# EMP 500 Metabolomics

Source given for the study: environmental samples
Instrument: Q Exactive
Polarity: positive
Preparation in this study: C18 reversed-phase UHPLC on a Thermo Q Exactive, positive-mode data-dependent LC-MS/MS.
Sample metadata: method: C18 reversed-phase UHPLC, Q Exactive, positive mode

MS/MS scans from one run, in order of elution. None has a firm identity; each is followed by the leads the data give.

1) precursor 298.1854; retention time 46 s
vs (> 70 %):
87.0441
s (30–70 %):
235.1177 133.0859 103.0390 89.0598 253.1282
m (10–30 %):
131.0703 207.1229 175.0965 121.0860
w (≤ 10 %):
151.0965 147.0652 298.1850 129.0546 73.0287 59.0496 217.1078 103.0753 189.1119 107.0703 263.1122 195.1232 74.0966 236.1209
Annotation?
Ion C12H28NO7+, likely [M+NH4]+ of C12H24O7; structure open.
Peak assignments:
298.1850: precursor
253.1282: C10H21O7+ loss of C2H7N
235.1177: C10H19O6+ loss of C2H9NO
217.1078: C10H17O5+ loss of C2H11NO2
207.1229: C9H19O5+ loss of C3H9NO2
195.1232: C8H19O5+
189.1119: C9H17O4+
151.0965: C6H15O4+
147.0652: C6H11O4+
131.0703: C6H11O3+
129.0546: C6H9O3+
121.0860: C5H13O3+
107.0703: C4H11O3+
103.0753: C5H11O2+
103.0390: C4H7O3+
89.0598: C4H9O2+
87.0441: C4H7O2+
73.0287: C3H5O2+
59.0496: C3H7O+

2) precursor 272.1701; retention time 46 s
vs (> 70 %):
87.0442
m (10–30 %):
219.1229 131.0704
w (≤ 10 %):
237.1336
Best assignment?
Ion C10H26NO7+, likely [M+NH4]+ of C10H22O7; structure open.
Peak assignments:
219.1229: C10H19O5+ loss of 2 H2O + NH3
131.0704: C6H11O3+
87.0442: C4H7O2+

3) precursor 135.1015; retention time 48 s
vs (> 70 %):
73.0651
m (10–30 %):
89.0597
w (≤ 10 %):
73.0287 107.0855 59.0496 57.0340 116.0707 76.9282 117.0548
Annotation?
[M+H]+ of C6H14O3, probably 2-(2-Ethoxyethoxy)ethanol, CCOCCOCCO.
Peak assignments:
89.0597: C4H9O2+ loss of C2H6O
73.0651: C4H9O+ (piece *CCOCC)
73.0287: C3H5O2+ loss of C3H10O
59.0496: C3H7O+ loss of C3H8O2
57.0340: C3H5O+ loss of C3H10O2
Candidates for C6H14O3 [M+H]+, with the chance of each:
2-(2-Ethoxyethoxy)ethanol, CCOCCOCCO: 0.78
something else: 0.22

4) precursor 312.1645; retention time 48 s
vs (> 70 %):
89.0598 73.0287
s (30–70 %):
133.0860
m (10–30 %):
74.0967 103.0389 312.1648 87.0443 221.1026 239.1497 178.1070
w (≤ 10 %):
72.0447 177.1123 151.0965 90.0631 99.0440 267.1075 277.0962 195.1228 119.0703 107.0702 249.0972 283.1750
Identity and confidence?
Candidate ion formulas, none certain: C12H26NO8+ 0.77. Assuming C12H26NO8+: main product ions: 267.1075 C10H19O8+, 249.0972 C10H17O7+, 239.1497 C10H23O6+, 221.1026 C9H17O6+, 195.1228 C8H19O5+, 178.1070 C7H16NO4+, 177.1123 C8H17O4+, 151.0965 C6H15O4+, 119.0703 C5H11O3+, 107.0702 C4H11O3+, 103.0389 C4H7O3+, 99.0440 C5H7O2+, 89.0598 C4H9O2+, 87.0443 C4H7O2+, 73.0287 C3H5O2+.

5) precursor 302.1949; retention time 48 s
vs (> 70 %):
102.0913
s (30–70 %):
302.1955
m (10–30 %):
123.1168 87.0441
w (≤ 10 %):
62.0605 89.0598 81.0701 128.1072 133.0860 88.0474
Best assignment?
[M+H]+ of C15H27NO5; best candidate, uncertain: CC1(C)CC(OC(=O)CCC(=O)O)CC(C)(C)N1CCO.
Peak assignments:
302.1955: precursor
123.1168: C9H15+
102.0913: C5H12NO+
89.0598: C4H9O2+
87.0441: C4H7O2+
81.0701: C6H9+
62.0605: C2H8NO+
Candidates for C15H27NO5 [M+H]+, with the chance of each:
CC1(C)CC(OC(=O)CCC(=O)O)CC(C)(C)N1CCO: 0.63
CC1(C)CC(O)CC(C)(C)N1CCOC(=O)CCC(=O)O: 0.05
CCON1C(C)(C)CC(OC(=O)CCC(=O)O)CC1(C)C: 0.04
CC(O)N1C(C)(C)CC(OC(=O)CCC(=O)O)CC1(C)C: 0.03
something else: 0.25

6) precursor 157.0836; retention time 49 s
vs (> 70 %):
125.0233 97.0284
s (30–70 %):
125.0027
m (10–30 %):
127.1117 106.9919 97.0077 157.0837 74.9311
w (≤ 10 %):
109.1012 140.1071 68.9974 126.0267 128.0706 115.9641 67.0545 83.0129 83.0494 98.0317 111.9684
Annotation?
Best ion formula, uncertain: C6H14NaO3+. This scan alone may not settle the call. Much of the strong signal is not assigned to this ion.

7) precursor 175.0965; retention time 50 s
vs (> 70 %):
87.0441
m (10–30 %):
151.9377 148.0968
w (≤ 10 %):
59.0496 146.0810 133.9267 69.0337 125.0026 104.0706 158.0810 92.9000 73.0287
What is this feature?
Ion C8H15O4+, likely [M+H]+ of C8H14O4; structure open.
Peak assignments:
87.0441: C4H7O2+ loss of C4H8O2
69.0337: C4H5O+
59.0496: C3H7O+
Candidates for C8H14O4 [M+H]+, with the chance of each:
Fructone, CCOC(=O)CC1(C)OCCO1: 0.35
propyl 1,4-dioxane-2-carboxylate, CCCOC(=O)C1COCCO1: 0.13
propan-2-yl 1,4-dioxane-2-carboxylate, CC(C)OC(=O)C1COCCO1: 0.04
something else: 0.48

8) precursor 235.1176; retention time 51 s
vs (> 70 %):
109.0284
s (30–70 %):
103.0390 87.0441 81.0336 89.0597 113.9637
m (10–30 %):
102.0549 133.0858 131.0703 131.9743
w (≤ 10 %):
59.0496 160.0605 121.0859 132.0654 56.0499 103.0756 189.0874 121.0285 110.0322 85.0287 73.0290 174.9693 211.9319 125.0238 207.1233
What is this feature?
Best ion formula, uncertain: C10H19O6+.
Peak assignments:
131.0703: C6H11O3+
121.0859: C5H13O3+
121.0285: C7H5O2+
109.0284: C6H5O2+
103.0756: C5H11O2+
103.0390: C4H7O3+
89.0597: C4H9O2+
87.0441: C4H7O2+
81.0336: C5H5O+
59.0496: C3H7O+
Candidates, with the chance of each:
O=C1COCCOCCOCCOCCO1 as [M+H]+ (in silico): 0.11
O=C(CO)OCCOCCOCCOCCO as [M+H-H2O]+: 0.03
something else: 0.86

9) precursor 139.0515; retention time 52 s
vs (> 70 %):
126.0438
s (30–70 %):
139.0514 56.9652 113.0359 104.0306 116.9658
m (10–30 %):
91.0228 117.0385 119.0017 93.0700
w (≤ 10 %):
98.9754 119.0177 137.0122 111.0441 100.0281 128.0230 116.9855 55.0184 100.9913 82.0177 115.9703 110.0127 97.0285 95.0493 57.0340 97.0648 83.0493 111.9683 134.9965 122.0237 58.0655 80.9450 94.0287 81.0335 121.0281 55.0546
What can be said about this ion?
Low-mass fragments fit 111.0441 C6H7O2+, 97.0285 C5H5O2+, 55.0184 C3H3O+.

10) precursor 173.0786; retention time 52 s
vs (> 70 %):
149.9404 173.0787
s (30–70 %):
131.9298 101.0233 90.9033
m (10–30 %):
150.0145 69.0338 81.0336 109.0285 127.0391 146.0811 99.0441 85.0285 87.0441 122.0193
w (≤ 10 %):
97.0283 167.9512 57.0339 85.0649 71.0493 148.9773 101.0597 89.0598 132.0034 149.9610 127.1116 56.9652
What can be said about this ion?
Best ion formula, uncertain: C6H14NaO4+. Much of the strong signal is not assigned to this ion.

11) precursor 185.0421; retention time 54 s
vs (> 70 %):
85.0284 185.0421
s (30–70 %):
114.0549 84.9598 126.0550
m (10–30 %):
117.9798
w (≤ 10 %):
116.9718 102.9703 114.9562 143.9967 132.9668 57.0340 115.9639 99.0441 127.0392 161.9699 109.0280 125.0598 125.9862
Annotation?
Best ion formula, uncertain: C6H10NaO5+. This scan alone may not settle the call.

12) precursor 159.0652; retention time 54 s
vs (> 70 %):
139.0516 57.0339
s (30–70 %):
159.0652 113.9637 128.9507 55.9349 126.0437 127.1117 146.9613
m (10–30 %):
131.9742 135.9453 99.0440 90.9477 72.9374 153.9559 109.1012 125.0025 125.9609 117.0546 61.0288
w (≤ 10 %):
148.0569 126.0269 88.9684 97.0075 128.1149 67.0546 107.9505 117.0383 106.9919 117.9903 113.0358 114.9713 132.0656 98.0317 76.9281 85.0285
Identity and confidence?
Best ion formula, uncertain: C7H11O4+. Much of the strong signal is not assigned to this ion.

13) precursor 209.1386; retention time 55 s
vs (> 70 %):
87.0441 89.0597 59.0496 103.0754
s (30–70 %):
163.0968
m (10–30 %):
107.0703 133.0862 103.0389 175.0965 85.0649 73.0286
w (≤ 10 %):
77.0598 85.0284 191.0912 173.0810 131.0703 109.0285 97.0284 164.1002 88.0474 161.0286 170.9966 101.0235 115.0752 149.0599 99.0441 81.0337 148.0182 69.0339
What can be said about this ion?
[M+H]+ of C9H20O5; a weak lead is COCCOCCOCCOCCO or something close to it.
Peak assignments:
175.0965: C8H15O4+ loss of CH6O
163.0968: C7H15O4+ loss of C2H6O
131.0703: C6H11O3+ loss of C3H10O2
107.0703: C4H11O3+
103.0754: C5H11O2+
103.0389: C4H7O3+
97.0284: C5H5O2+
89.0597: C4H9O2+
87.0441: C4H7O2+
85.0649: C5H9O+
85.0284: C4H5O2+
77.0598: C3H9O2+
73.0286: C3H5O2+
59.0496: C3H7O+
Candidates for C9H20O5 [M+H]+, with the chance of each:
COCCOCCOCCOCCO: 0.39
something else: 0.61

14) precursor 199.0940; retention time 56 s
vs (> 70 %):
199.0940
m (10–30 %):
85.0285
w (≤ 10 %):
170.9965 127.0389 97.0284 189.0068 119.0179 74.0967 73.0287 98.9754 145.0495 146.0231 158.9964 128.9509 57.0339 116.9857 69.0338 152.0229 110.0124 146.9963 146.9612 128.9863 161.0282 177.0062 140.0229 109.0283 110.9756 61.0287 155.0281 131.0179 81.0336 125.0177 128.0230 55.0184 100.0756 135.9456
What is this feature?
Low-mass fragments fit 127.0389 C6H7O3+, 73.0287 C3H5O2+, 61.0287 C2H5O2+, 57.0339 C3H5O+.

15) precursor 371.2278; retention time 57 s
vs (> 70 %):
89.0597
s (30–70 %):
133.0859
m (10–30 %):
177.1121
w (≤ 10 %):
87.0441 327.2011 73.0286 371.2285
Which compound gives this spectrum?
[M+H]+ of C16H34O9, probably Octaethylene glycol, OCCOCCOCCOCCOCCOCCOCCOCCO. Class: Organooxygen compounds.
Peak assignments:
371.2285: precursor
327.2011: C14H31O8+ loss of C2H4O
177.1121: C8H17O4+ (piece *CCOCCOCCOCCO)
89.0597: C4H9O2+ (piece *CCOCCO)
87.0441: C4H7O2+
Candidates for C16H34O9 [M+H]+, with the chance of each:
Octaethylene glycol, OCCOCCOCCOCCOCCOCCOCCOCCO: 0.73
something else: 0.27

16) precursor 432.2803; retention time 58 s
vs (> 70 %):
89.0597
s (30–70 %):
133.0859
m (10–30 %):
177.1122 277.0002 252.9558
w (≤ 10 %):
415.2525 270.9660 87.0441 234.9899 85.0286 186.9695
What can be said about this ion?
[M+NH4]+ of C18H38O10, probably Nonaethylene glycol, OCCOCCOCCOCCOCCOCCOCCOCCOCCO. Class: Organooxygen compounds.
Peak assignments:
415.2525: C18H39O10+ loss of NH3
177.1122: C8H17O4+ (piece *CCOCCOCCOCCO)
89.0597: C4H9O2+ (piece *CCOCCO)
87.0441: C4H7O2+
85.0286: C4H5O2+
Candidates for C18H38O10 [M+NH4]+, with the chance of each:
Nonaethylene glycol, OCCOCCOCCOCCOCCOCCOCCOCCOCCO: 0.85
something else: 0.15
